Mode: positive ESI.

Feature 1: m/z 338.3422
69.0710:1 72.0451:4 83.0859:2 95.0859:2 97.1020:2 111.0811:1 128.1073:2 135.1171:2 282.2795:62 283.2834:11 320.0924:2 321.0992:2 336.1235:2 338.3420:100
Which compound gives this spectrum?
A weak lead: FA 18:1 amide of isobutylamine, C22H43NO, [M+H]+. (p = 0.56). Retention 7.9 min.
Peak formulas, by exact mass: 338.3420 = precursor; 282.2795 = C18H36NO+; 72.0451 = C3H6NO+

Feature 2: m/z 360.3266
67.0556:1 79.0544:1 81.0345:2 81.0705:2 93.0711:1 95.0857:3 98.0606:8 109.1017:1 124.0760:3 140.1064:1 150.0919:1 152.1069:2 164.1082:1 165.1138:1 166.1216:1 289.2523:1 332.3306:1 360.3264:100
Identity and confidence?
A weak lead: FA 20:3 amide of pyrrolidine, C24H41NO, [M+H]+. A better scan would help confirm this. (p = 0.67). Retention 7.9 min.
Peak formulas, by exact mass: 360.3264 = precursor; 332.3306 = C23H42N+; 289.2523 = C20H33O+; 164.1082 = C10H14NO+; 152.1069 = C9H14NO+; 150.0919 = C9H12NO+; 140.1064 = C8H14NO+; 124.0760 = C7H10NO+; 109.1017 = C8H13+; 98.0606 = C5H8NO+; 95.0857 = C7H11+; 81.0705 = C6H9+; 81.0345 = C5H5O+; 79.0544 = C6H7+

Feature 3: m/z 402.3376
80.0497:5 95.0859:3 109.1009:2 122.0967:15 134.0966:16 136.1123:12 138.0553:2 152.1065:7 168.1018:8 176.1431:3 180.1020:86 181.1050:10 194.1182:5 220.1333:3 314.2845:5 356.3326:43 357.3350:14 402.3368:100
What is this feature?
Ion C26H44NO2+, likely [M+H]+ of C26H43NO2; structure open. (p = 0.78). Retention 7.9 min.
Peak formulas, by exact mass: 402.3368 = precursor; 356.3326 = C25H42N+; 314.2845 = C22H36N+; 194.1182 = C11H16NO2+; 180.1020 = C10H14NO2+; 168.1018 = C9H14NO2+; 152.1065 = C9H14NO+; 136.1123 = C9H14N+; 134.0966 = C9H12N+; 122.0967 = C8H12N+; 95.0859 = C7H11+; 80.0497 = C5H6N+

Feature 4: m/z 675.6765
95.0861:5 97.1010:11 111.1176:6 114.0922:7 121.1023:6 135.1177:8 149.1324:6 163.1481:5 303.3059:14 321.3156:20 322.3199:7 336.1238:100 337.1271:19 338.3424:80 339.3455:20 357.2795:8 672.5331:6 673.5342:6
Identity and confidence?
Composition C44H87N2O2+; not identified further. This ion alone may not settle the call. Retention 7.9 min.

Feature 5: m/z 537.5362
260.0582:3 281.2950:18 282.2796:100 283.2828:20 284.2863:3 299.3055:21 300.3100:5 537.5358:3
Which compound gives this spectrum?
[M+H]+ of C34H68N2O2; a weak lead is N-[2-(hexadecanoylamino)ethyl]hexadecanamide, CCCCCCCCCCCCCCCC(=O)NCCNC(=O)CCCCCCCCCCCCCCC or something close to it. Likely class: Fatty Acyls. (p = 0.68). Retention 8.0 min.
Peak formulas, by exact mass: 537.5358 = precursor; 299.3055 = C18H39N2O+; 282.2796 = C18H36NO+; 281.2950 = C18H37N2+
Structure candidates for C34H68N2O2 [M+H]+, most likely first: N-[2-(hexadecanoylamino)ethyl]hexadecanamide, CCCCCCCCCCCCCCCC(=O)NCCNC(=O)CCCCCCCCCCCCCCC 68%; something else 32%

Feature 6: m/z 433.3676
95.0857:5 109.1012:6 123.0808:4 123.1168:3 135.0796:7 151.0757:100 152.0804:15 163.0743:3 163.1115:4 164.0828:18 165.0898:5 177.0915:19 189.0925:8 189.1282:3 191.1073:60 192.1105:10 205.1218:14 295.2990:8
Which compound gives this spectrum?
Tentative composition C28H49O3+. Likely class: Prenol lipids. (p = 0.62). Retention 8.0 min.
Peak formulas, by exact mass: 295.2990 = C20H39O+; 205.1218 = C13H17O2+; 191.1073 = C12H15O2+; 177.0915 = C11H13O2+; 164.0828 = C10H12O2+•; 151.0757 = C9H11O2+; 123.0808 = C8H11O+; 109.1012 = C8H13+; 95.0857 = C7H11+
Structure candidates for C28H48O3 [M+H]+, most likely first: 13'-Hydroxy-gamma-tocopherol, Cc1c(O)cc2c(c1C)OC(C)(CCCC(C)CCCC(C)CCCC(C)CO)CC2 10%; Cc1c(O)cc2c(c1C)OC(C)(CCCC(C)CCCC(C)CCCC(C)C)C(O)C2 (in silico) 3%; Cc1cc(O)c(C)c2c1OC(C)(CCCC(C)CCCC(C)CCCC(C)CO)CC2 (in silico) 3%; something else 84%

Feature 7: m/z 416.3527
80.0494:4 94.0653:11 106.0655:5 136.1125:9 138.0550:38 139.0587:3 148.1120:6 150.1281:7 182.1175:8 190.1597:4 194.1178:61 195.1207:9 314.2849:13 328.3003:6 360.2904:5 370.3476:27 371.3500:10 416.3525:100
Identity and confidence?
Ion C27H46NO2+, likely [M+H]+ of C27H45NO2; structure open. (p = 0.78). Retention 8.0 min.
Peak formulas, by exact mass: 416.3525 = precursor; 370.3476 = C26H44N+; 360.2904 = C23H38NO2+; 328.3003 = C23H38N+; 314.2849 = C22H36N+; 194.1178 = C11H16NO2+; 190.1597 = C13H20N+; 182.1175 = C10H16NO2+; 150.1281 = C10H16N+; 148.1120 = C10H14N+; 138.0550 = C7H8NO2+; 136.1125 = C9H14N+; 106.0655 = C7H8N+; 94.0653 = C6H8N+; 80.0494 = C5H6N+

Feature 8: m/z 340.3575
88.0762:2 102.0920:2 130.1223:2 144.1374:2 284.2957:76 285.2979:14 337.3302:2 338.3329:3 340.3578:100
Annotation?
[M+H]+ of C22H45NO; a weak lead is N-butyloctadecanamide, CCCCCCCCCCCCCCCCCC(=O)NCCCC or something close to it. (p = 0.51). Retention 8.1 min.
Peak formulas, by exact mass: 340.3578 = precursor; 284.2957 = C18H38NO+
Structure candidates for C22H45NO [M+H]+, most likely first: N-butyloctadecanamide, CCCCCCCCCCCCCCCCCC(=O)NCCCC 13%; something else 87%

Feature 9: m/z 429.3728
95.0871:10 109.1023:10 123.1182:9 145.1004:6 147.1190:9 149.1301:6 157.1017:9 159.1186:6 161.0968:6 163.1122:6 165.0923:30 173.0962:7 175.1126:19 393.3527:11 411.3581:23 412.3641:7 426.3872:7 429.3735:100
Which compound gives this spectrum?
Composition C29H49O2+; not identified further. Retention 8.1 min.

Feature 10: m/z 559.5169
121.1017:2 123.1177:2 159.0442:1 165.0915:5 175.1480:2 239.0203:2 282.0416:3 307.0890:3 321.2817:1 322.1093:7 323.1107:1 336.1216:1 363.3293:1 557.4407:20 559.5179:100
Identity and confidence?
Composition C34H68N2NaO2+; not identified further. This ion alone may not settle the call. Retention 8.1 min.

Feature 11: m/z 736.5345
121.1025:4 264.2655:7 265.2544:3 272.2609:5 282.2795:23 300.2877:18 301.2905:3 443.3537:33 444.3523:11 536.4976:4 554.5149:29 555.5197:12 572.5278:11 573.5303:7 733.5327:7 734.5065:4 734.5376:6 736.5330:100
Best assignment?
Composition C40H75NNaO9+; not identified further. This ion alone may not settle the call. Retention 8.2 min.

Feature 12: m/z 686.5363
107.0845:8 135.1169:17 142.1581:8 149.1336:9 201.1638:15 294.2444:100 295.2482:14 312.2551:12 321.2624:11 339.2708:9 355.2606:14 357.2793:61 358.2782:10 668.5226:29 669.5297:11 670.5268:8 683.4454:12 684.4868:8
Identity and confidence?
Tentative composition C42H72NO6+. Retention 8.2 min.

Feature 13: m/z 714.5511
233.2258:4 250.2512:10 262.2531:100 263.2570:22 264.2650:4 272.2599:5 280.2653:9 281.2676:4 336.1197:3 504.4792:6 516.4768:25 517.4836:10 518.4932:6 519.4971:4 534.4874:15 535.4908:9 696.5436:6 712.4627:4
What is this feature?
A weak lead: HexCer 34:2;O3, C40H75NO9, [M+H]+. (p = 0.52). Retention 8.2 min.
Peak formulas, by exact mass: 696.5436 = C40H74NO8+; 534.4874 = C34H64NO3+; 518.4932 = C34H64NO2+; 517.4836 = C31H65O5+; 516.4768 = C34H62NO2+; 504.4792 = C33H62NO2+; 262.2531 = C18H32N+

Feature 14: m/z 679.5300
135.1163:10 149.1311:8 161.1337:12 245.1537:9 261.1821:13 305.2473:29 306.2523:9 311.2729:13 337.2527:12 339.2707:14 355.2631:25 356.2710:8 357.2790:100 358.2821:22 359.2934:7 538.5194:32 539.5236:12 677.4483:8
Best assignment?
Ion C42H72NaO5+, likely [M+Na]+ of C42H72O5; structure open. Likely class: Steroids and steroid derivatives. This ion alone may not settle the call. (p = 0.73). Retention 8.2 min.
Peak formulas, by exact mass: 359.2934 = C22H40NaO2+; 357.2790 = C24H37O2+; 355.2631 = C24H35O2+; 337.2527 = C24H33O+; 311.2729 = C23H35+; 305.2473 = C20H33O2+; 261.1821 = C15H26NaO2+; 245.1537 = C16H21O2+; 135.1163 = C10H15+

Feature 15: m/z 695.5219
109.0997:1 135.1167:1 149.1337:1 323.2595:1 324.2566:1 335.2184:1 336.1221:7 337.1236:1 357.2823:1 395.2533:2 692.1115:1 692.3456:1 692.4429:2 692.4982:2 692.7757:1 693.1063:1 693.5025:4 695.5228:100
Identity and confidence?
Tentative composition C42H72NaO6+. A better scan would help confirm this. Retention 8.3 min.
